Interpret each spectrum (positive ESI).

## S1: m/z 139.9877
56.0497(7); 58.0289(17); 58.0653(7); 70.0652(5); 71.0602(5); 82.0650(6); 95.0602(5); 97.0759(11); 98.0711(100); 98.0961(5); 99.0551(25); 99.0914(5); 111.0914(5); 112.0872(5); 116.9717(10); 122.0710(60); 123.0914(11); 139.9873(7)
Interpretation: Formula: undetermined. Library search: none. RT 11.9 min.

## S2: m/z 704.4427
57.0701(1) [C4H9+]; 81.0698(1) [C6H9+]; 95.0854(1) [C7H11+]; 210.1482(1) [C12H20NO2+]; 232.1314(7); 350.1929(27) [C17H29NNaO5+]; 351.1952(2); 368.2033(4) [C17H31NNaO6+]; 383.1430(1); 426.0987(1); 439.2031(5) [C19H32N2NaO8+]; 477.2907(2); 495.2610(7); 496.2681(1); 551.3263(4); 577.3445(11) [C29H50N2NaO8+]; 578.3430(2); 704.4431(100) [C36H63N3NaO9+ (precursor)]
Interpretation: C36H63N3NaO9+; most likely C36H63N3O9 as [M+Na]+. No structure assigned. Likely class: Peptidomimetics. RT 11.9 min.
Chance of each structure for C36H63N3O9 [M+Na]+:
Enniatin A, CCC(C)C1C(=O)OC(C(C)C)C(=O)N(C)C(C(C)CC)C(=O)OC(C(C)C)C(=O)N(C)C(C(C)CC)C(=O)OC(C(C)C)C(=O)N1C: 0.28
Enniatin C, CC(C)CC1C(=O)OC(C(C)C)C(=O)N(C)C(CC(C)C)C(=O)OC(C(C)C)C(=O)N(C)C(CC(C)C)C(=O)OC(C(C)C)C(=O)N1C: 0.09
CC(C)CC1OC(=O)C(C(C)C)N(C)C(=O)C(CC(C)C)OC(=O)C(C(C)C)N(C)C(=O)C(CC(C)C)OC(=O)C(C(C)C)N(C)C1=O: 0.06
CCCCC1C(=O)OC(C(C)C)C(=O)N(C)C(C(C)CC)C(=O)OC(C(C)C)C(=O)N(C)C(C(C)CC)C(=O)OC(C(C)C)C(=O)N1C (in silico): 0.03
other: 0.54

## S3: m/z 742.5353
67.0542(8) [C5H7+]; 69.0698(9) [C5H9+]; 81.0698(14) [C6H9+]; 83.0854(6) [C6H11+]; 95.0853(12) [C7H11+]; 97.1011(4) [C7H13+]; 109.1010(6) [C8H13+]; 121.1007(4); 135.1169(4); 306.2784(100) [C20H36NO+]; 307.2817(25); 308.2939(54) [C20H38NO+]; 309.2973(6); 337.2725(9) [C21H37O3+]; 338.2752(4); 339.2878(15) [C21H39O3+]; 601.5184(21) [C39H69O4+]; 602.5162(4)
Interpretation: [M+H]+ of C41H76NO8P; a weak lead is LNAPE 18:1/N-18:2, CCCCCC=CCC=CCCCCCCCC(=O)NCCOP(=O)(O)OCC(O)COC(=O)CCCCCCCC=CCCCCCCCC or something close to it. Likely class: Glycerophospholipids. RT 12.0 min.
Chance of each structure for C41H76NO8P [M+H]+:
LNAPE 18:1/N-18:2, CCCCCC=CCC=CCCCCCCCC(=O)NCCOP(=O)(O)OCC(O)COC(=O)CCCCCCCC=CCCCCCCCC: 0.56
other: 0.44

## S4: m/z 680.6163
60.0445(100) [C2H6NO+]; 67.0542(14) [C5H7+]; 69.0698(13) [C5H9+]; 81.0698(23) [C6H9+]; 83.0852(15) [C6H11+]; 93.0696(10) [C7H9+]; 95.0854(29) [C7H11+]; 109.1009(14) [C8H13+]; 119.0854(11) [C9H11+]; 262.2525(73) [C18H32N+]; 280.2628(60) [C18H34NO+]; 298.2731(26) [C18H36NO2+]; 439.2033(11); 465.1302(11); 495.2645(22); 644.5944(17) [C42H78NO3+ (loss of 2 H2O)]; 662.6061(73) [C42H80NO4+ (loss of H2O)]; 663.6106(22)
Interpretation: C42H82NO5+; most likely C42H81NO5 as [M+H]+. No structure assigned. RT 12.0 min.

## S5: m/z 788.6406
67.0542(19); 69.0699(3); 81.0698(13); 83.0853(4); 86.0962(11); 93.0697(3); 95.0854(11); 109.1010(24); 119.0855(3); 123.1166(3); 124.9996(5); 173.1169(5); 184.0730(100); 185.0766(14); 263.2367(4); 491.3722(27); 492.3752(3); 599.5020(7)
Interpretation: By mass alone: 173.1169 C9H17O3+, 109.1010 C8H13+, 95.0854 C7H11+, 86.0962 C5H12N+, 81.0698 C6H9+, 67.0542 C5H7+. Formula: undetermined. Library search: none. RT 12.0 min.

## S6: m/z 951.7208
67.0542(10) [C5H7+]; 69.0698(6) [C5H9+]; 81.0697(13) [C6H9+]; 83.0853(5) [C6H11+]; 93.0697(5) [C7H9+]; 95.0854(12) [C7H11+]; 97.1011(4) [C7H13+]; 107.0853(4) [C8H11+]; 109.1010(8) [C8H13+]; 121.1009(4); 335.2185(8) [C18H32NaO4+]; 353.2287(14) [C18H34NaO5+]; 617.5125(4) [C39H69O5+]; 655.4872(5) [C39H68NaO6+]; 669.4667(6) [C39H66NaO7+]; 671.4832(21) [C39H68NaO7+]; 672.4863(4); 951.7212(100) [C57H100NaO9+ (precursor)]
Interpretation: Best ion formula, uncertain: C57H100NaO9+. RT 12.0 min.

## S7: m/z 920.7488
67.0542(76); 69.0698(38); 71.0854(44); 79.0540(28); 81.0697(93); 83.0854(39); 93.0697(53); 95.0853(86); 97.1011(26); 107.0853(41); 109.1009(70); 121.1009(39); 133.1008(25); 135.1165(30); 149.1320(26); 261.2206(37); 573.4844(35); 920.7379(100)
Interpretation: By mass alone: 149.1320 C11H17+, 135.1165 C10H15+, 133.1008 C10H13+, 109.1009 C8H13+, 107.0853 C8H11+, 97.1011 C7H13+, 95.0853 C7H11+, 93.0697 C7H9+, 83.0854 C6H11+, 81.0697 C6H9+, 79.0540 C6H7+, 71.0854 C5H11+, 69.0698 C5H9+, 67.0542 C5H7+. Formula: undetermined. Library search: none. RT 12.0 min.

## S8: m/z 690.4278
57.0700(1) [C4H9+]; 71.0853(2) [C5H11+]; 81.0696(4) [C6H9+]; 95.0853(3) [C7H11+]; 109.1006(1) [C8H13+]; 232.1307(2) [C12H19NNaO2+]; 285.2429(1); 306.2783(3) [C20H36NO+]; 307.2816(2); 336.1765(5); 350.1924(10); 463.2776(1) [C23H40N2NaO6+]; 548.4747(4); 549.4827(2); 563.3290(3) [C28H48N2NaO8+]; 575.5049(1); 577.3455(1); 690.4269(100) [C35H61N3NaO9+ (precursor)]
Interpretation: [M+Na]+ of C35H61N3O9; a weak lead is CCC(C)C1OC(=O)C(CC(C)C)N(C)C(=O)C(C(C)C)OC(=O)C(C(C)C)N(C)C(=O)C(C(C)C)OC(=O)C(C(C)C)N(C)C1=O or something close to it. Likely class: Peptidomimetics. RT 12.0 min.

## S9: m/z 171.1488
55.0544(2); 72.0443(37) [C3H6NO+ (loss of C6H13N)]; 83.0853(9) [C6H11+ (loss of C3H8N2O)]; 89.0707(63) [C3H9N2O+ (loss of C6H10)]; 90.0743(1); 100.1118(10) [C6H14N+ (loss of C3H5NO)]; 130.0498(2); 130.1588(4); 171.1487(100) [C9H19N2O+ (precursor)]
Interpretation: Tentatively 3-Cyclohexyl-1,1-dimethylurea, CN(C)C(=O)NC1CCCCC1 (C9H18N2O, [M+H]+). RT 12.0 min.
Chance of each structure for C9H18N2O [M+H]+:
3-Cyclohexyl-1,1-dimethylurea, CN(C)C(=O)NC1CCCCC1: 0.52
other: 0.48

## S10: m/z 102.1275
56.0497(2); 57.0701(8) [C4H9+ (loss of C2H7N)]; 58.0653(4) [C3H8N+ (loss of C3H8)]; 59.0605(12); 60.0446(1); 60.0554(1); 60.0639(2); 72.0807(2) [C4H10N+ (loss of C2H6)]; 74.0600(1); 74.0963(13) [C4H12N+ (loss of C2H4)]; 84.0806(2); 85.0285(1); 102.1275(100) [C6H16N+ (precursor)]
Interpretation: Tentatively Triethylamine, CCN(CC)CC (C6H15N, [M+H]+). Likely class: Organonitrogen compounds. RT 12.0 min.
Chance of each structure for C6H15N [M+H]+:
Triethylamine, CCN(CC)CC: 0.61
N,N-dimethylbutylamine, CCCCN(C)C: 0.04
hexylamine, CCCCCCN: 0.03
other: 0.32

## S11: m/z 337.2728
55.0545(16) [C4H7+]; 57.0337(14) [C3H5O+]; 67.0542(46) [C5H7+]; 69.0698(32) [C5H9+]; 79.0542(11) [C6H7+]; 81.0697(56) [C6H9+]; 83.0854(21) [C6H11+]; 93.0698(15) [C7H9+]; 95.0854(46) [C7H11+]; 97.1010(13) [C7H13+]; 107.0853(9) [C8H11+]; 109.1010(20) [C8H13+]; 121.1008(10); 123.1167(11) [C9H15+]; 133.1011(8) [C10H13+]; 231.9541(19); 315.0641(10); 337.2726(100) [C21H37O3+ (precursor)]
Interpretation: A weak lead: MG 18:2, C21H38O4, [M+H-H2O]+. RT 12.0 min.

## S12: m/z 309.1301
59.0493(1) [C3H7O+]; 69.0699(1) [C5H9+]; 83.0853(1) [C6H11+]; 98.0599(1); 309.1300(100) [C14H22NaO6+ (precursor)]
Interpretation: C14H22NaO6+; most likely C14H22O6 as [M+Na]+. No structure assigned. This scan alone may not settle the call. RT 12.0 min.

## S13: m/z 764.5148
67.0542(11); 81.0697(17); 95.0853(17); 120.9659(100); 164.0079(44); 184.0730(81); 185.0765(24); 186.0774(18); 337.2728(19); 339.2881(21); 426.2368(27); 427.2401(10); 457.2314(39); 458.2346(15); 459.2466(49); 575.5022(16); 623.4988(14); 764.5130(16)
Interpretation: By mass alone: 95.0853 C7H11+, 81.0697 C6H9+, 67.0542 C5H7+. Formula: undetermined. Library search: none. RT 12.0 min.

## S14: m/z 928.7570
67.0542(77) [C5H7+]; 69.0698(35) [C5H9+]; 79.0541(27) [C6H7+]; 81.0697(100) [C6H9+]; 83.0852(32) [C6H11+]; 93.0696(48) [C7H9+]; 95.0853(93) [C7H11+]; 107.0853(30) [C8H11+]; 109.1010(55) [C8H13+]; 121.1009(33); 135.1165(28) [C10H15+]; 184.0730(29) [C9H12O4+•]; 353.2287(78); 599.5016(34) [C39H67O4+]; 613.4813(44) [C39H65O5+]; 647.4843(37); 673.4970(29); 875.7094(37) [C57H95O6+ (loss of 2 H2O + NH3)]
Interpretation: Best ion formula, uncertain: C57H102NO8+. RT 12.1 min.

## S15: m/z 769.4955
57.0701(6) [C4H9+]; 67.0542(6) [C5H7+]; 71.0854(5) [C5H11+]; 81.0697(9) [C6H9+]; 95.0853(10) [C7H11+]; 109.1009(5) [C8H13+]; 120.9658(9); 176.9919(7) [C3H7NaO5P+]; 184.0730(26) [C9H12O4+•]; 195.0025(100) [C3H9NaO6P+]; 313.2728(12) [C19H37O3+]; 337.2726(7) [C21H37O3+]; 433.2311(18) [C19H39NaO7P+]; 439.2204(5) [C21H37NaO6P+]; 457.2314(21) [C21H39NaO7P+]; 575.5013(5); 597.4839(5); 769.4917(18) [C40H75NaO10P+ (precursor)]
Interpretation: C40H75NaO10P+; most likely C40H75O10P as [M+Na]+. No structure assigned. Likely class: Glycerophospholipids. This scan alone may not settle the call. RT 12.1 min.

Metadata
Species: Alternaria
MS platform: Q Exactive
Study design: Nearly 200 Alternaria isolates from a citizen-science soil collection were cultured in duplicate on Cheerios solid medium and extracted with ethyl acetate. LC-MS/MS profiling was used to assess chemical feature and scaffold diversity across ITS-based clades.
Extract: ethyl acetate
Time: 3 weeks
Method: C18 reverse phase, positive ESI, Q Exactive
Material: fungal culture extract
Project: Chemical and Genetic Fungal Diversity
Repository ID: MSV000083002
